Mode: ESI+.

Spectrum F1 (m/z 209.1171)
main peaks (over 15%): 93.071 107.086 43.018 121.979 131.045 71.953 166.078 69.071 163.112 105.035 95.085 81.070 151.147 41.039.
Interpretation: The ion is C12H17O3+.

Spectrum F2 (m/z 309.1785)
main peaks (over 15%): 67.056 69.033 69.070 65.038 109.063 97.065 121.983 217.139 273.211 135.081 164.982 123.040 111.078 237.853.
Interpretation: By mass alone: 97.065 C6H9O+, 69.070 C5H9+.

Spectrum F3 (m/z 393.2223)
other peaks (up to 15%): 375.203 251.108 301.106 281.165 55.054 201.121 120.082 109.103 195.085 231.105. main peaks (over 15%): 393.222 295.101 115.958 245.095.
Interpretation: By mass alone: 120.082 C8H10N+, 55.054 C4H7+.

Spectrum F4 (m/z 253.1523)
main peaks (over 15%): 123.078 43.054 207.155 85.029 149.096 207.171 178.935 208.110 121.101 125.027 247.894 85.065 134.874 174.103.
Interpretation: By mass alone: 121.101 C9H13+, 85.029 C4H5O2+, 43.054 C3H7+.

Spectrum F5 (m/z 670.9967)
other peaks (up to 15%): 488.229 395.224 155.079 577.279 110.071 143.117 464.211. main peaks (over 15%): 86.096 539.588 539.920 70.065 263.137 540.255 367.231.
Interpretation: By mass alone: 86.096 C5H12N+, 70.065 C4H8N+.

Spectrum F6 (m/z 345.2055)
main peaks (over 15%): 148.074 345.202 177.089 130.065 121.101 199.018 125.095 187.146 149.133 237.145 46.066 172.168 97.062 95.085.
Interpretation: By mass alone: 149.133 C11H17+, 130.065 C9H8N+, 121.101 C9H13+, 95.085 C7H11+, 46.066 C2H8N+.

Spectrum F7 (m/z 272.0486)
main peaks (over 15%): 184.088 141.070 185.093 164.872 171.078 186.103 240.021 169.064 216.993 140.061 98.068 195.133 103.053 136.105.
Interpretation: Neutral losses: CH4O to 240.021. By mass alone: 141.070 C11H9+.

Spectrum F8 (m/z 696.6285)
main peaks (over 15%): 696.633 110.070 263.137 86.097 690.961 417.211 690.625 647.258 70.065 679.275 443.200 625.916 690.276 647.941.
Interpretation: By mass alone: 86.097 C5H12N+, 70.065 C4H8N+.

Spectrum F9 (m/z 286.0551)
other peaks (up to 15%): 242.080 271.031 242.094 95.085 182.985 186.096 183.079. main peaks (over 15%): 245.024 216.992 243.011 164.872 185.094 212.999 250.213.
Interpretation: Unassigned.

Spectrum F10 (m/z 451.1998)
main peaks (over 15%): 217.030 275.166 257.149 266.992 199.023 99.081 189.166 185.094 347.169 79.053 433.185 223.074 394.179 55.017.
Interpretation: Neutral losses: C6H8O6 to 275.166. By mass alone: 99.081 C6H11O+, 55.017 C3H3O+.

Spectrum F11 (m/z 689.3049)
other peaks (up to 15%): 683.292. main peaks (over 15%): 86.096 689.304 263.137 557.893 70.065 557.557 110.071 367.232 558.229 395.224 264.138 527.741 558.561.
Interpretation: By mass alone: 86.096 C5H12N+, 70.065 C4H8N+.

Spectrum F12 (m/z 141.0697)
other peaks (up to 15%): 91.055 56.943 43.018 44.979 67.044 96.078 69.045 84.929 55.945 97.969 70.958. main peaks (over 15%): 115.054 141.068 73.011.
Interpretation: Tentative formulas, best first: C11H9+, score 0.11. By mass alone: 115.054 C9H7+.

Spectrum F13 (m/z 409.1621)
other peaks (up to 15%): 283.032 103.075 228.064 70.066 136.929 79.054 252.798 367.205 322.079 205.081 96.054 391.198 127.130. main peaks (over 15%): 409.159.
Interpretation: By mass alone: 79.054 C6H7+, 70.066 C4H8N+.

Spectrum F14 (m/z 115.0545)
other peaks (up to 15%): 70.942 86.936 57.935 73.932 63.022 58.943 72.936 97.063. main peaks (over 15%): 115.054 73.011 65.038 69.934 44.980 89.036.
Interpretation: Ion formula probably C9H7+. This spectrum alone may not be enough to confirm it. Some main peaks are unassigned, so the spectrum may be mixed.

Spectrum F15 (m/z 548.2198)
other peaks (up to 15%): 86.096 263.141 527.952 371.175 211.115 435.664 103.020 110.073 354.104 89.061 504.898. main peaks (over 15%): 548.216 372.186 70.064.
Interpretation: Neutral losses: C6H8O6 to 372.186. By mass alone: 86.096 C5H12N+, 70.064 C4H8N+.

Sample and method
Organism: Homo sapiens
Mass spectrometer: 6545 Q-TOF LC/MS
Project: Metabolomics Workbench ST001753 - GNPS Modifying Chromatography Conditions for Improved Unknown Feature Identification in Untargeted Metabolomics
Tags: GNPS
